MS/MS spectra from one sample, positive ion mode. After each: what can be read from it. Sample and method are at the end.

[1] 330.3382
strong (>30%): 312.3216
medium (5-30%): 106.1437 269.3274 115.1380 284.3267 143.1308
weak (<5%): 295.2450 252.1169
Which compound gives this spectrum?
Best ion formula, uncertain: C20H44NO2+. Much of the strong signal is not assigned to this ion. tR 17.5 min.

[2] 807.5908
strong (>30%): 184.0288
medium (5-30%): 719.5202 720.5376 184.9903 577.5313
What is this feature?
Tentatively the lipid PC 34:2;O2 (C42H80NO10P, [M+NH4]+). A better scan would help confirm this. tR 17.2 min.

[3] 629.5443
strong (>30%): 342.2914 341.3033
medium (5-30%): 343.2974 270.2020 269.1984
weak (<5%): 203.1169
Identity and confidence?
Best ion formula, uncertain: C41H71O4+. What was isolated is the M+2 isotope of that ion. tR 17.3 min.

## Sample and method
Source: Homo sapiens
MS platform: LTQ Orbitrap Velos
Sample: material: cells; time: 48 h; strain: HEK293T
Project: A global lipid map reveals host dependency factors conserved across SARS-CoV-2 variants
